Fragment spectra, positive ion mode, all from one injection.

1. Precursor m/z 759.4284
54.9476 3
81.0340 3 C5H5O+
93.0703 6 C7H9+
109.1015 4 C8H13+
113.8418 3
119.0851 5 C9H11+
144.1780 4
441.4646 4
465.2086 18 C22H34NaO9+
759.4286 100 C40H64NaO12+ (precursor)
What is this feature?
Tentative composition C40H64NaO12+. Energy setting: 27.5.

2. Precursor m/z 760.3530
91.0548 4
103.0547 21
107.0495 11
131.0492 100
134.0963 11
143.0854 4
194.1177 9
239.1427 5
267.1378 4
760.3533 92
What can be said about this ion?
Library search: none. No confident formula. Small ions: 134.0963 C9H12N+, 107.0495 C7H7O+, 103.0547 C8H7+. Energy setting: 27.5.

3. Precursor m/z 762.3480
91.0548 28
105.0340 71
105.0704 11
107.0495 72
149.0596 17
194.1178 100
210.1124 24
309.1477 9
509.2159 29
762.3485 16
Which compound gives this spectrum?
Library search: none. No confident formula. Small ions: 107.0495 C7H7O+, 105.0704 C8H9+. Energy setting: 27.5.

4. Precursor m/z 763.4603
61.0293 6 C2H5O2+
73.0292 6 C3H5O2+
81.0707 6 C6H9+
85.0290 7 C4H5O2+
91.0396 6 C3H7O3+
93.0705 4 C7H9+
95.0860 7 C7H11+
485.2363 13 C22H38NaO10+
519.2951 8 C29H43O8+
763.4607 100 C40H68NaO12+ (precursor)
Which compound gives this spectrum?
Tentative composition C40H68NaO12+. Energy setting: 27.5.

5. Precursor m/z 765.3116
105.0703 32 C8H9+
119.0494 37 C8H7O+
133.0649 66 C9H9O+
147.0442 89 C9H7O2+
189.0547 100 C11H9O3+
277.1593 21 C20H21O+
295.1694 49 C20H23O2+
313.1794 54 C20H25O3+
355.1903 72 C22H27O4+
561.2467 21
Annotation?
Tentative composition C41H49O14+. Energy setting: 27.5.

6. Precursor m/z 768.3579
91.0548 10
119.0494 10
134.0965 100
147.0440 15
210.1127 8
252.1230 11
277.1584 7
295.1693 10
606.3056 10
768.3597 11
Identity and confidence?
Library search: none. No confident formula. Precursor loses C6H10O5 to 606.3056. Small ions: 134.0965 C9H12N+, 91.0548 C7H7+. Energy setting: 27.5.

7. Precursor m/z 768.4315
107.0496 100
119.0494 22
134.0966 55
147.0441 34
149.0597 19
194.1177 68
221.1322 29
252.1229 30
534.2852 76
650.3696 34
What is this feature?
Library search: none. No confident formula. Small ions: 134.0966 C9H12N+, 107.0496 C7H7O+. Energy setting: 27.5.

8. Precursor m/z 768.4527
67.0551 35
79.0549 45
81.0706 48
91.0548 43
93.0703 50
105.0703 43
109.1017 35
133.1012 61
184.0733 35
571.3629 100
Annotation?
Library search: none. No confident formula. Small ions: 133.1012 C10H13+, 109.1017 C8H13+, 105.0703 C8H9+, 93.0703 C7H9+. Energy setting: 27.5.

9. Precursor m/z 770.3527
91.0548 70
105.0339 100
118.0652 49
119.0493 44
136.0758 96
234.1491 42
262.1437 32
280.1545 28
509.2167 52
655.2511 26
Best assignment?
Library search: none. No confident formula. Small ions: 136.0758 C8H10NO+, 118.0652 C8H8N+, 91.0548 C7H7+. Possible markers: 136.0758 (tyrosine immonium), 91.0548 (benzyl or tropylium). Energy setting: 27.5.

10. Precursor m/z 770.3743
91.0547 87 C7H7+
119.0493 26 C8H7O+
134.0965 58 C9H12N+
210.1124 100 C11H16NO3+
231.1169 12 C18H15+
246.1401 18 C19H18+•
252.1223 13 C13H18NO4+
261.1637 21 C20H21+
263.1789 11 C20H23+
650.3304 12 C34H50O12+•
What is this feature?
Tentatively 2alpha-Acetoxy-2'beta-deacetylaustrospicatine, C=C1C(OC(=O)C(O)C(c2ccccc2)N(C)C)CC(OC(C)=O)C2(C)C(OC(C)=O)C(OC(C)=O)C3=C(C)C(OC(C)=O)CC(C(OC(C)=O)C12)C3(C)C or a related isomer (C41H55NO13, [M+H]+). Class: Prenol lipids. Energy setting: 27.5.
Candidates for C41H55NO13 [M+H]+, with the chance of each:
- 2alpha-Acetoxy-2'beta-deacetylaustrospicatine, C=C1C(OC(=O)C(O)C(c2ccccc2)N(C)C)CC(OC(C)=O)C2(C)C(OC(C)=O)C(OC(C)=O)C3=C(C)C(OC(C)=O)CC(C(OC(C)=O)C12)C3(C)C (0.28)
- other (0.72)

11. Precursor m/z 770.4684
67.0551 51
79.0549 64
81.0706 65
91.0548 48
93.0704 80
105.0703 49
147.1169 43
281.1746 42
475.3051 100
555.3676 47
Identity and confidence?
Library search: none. No confident formula. Small ions: 147.1169 C11H15+, 105.0703 C8H9+, 93.0704 C7H9+. Energy setting: 27.5.

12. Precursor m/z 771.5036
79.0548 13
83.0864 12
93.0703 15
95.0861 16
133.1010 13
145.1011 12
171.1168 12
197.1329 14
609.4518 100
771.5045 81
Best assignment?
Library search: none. No confident formula. Precursor loses C6H10O5 to 609.4518. Small ions: 171.1168 C13H15+, 145.1011 C11H13+, 133.1010 C10H13+, 93.0703 C7H9+, 79.0548 C6H7+. Energy setting: 27.5.

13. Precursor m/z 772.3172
125.0598 62 C7H9O2+
133.0649 54 C9H9O+
147.0440 45 C9H7O2+
189.0547 59 C11H9O3+
309.1487 100 C20H21O3+
327.1583 75
369.1694 73 C22H25O5+
387.1799 47 C22H27O6+
489.2114 51 C26H33O9+
549.2328 43 C28H37O11+
Identity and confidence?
Tentative composition C39H50NO15+. Energy setting: 27.5.

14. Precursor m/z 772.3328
95.0496 12 C6H7O+
105.0339 100 C7H5O+
199.1120 11 C14H15O+
227.1064 9 C15H15O2+
253.1226 7 C17H17O2+
271.1323 12 C17H19O3+
293.1532 7 C20H21O2+
311.1641 12 C20H23O3+
331.1533 11
433.2013 8 C27H29O5+
Identity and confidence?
Likely formula C43H46O12 ([M+NH4]+, ion C43H50NO12+). Energy setting: 27.5.

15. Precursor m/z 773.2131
71.0499 8 C4H7O+
85.0291 11 C4H5O2+
303.0497 100 C15H11O7+
465.1028 33 C21H21O12+
627.1536 5
Identity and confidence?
Likely formula C33H40O21 ([M+H]+, ion C33H41O21+). Class: Flavonoids. Energy setting: 27.5.
Candidates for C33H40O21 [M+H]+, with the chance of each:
- CC1OC(OC2C(Oc3c(-c4ccc(O)c(O)c4)oc4cc(OC5OC(CO)C(O)C(O)C5O)cc(O)c4c3=O)OC(CO)C(O)C2O)C(O)C(O)C1O (0.08)
- CC1OC(OCC2OC(Oc3c(-c4ccc(O)cc4)oc4cc(O)c(OC5OC(CO)C(O)C(O)C5O)c(O)c4c3=O)C(O)C(O)C2O)C(O)C(O)C1O (0.04)
- CC1OC(OCC2OC(Oc3cc(O)c4c(=O)c(OC5OC(CO)C(O)C(O)C5O)c(-c5ccc(O)c(O)c5)oc4c3)C(O)C(O)C2O)C(O)C(O)C1O (0.03)
- other (0.85)

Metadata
Study organism: Taxus wallichiana var. chinensis
Acquired on: Q Exactive
Study: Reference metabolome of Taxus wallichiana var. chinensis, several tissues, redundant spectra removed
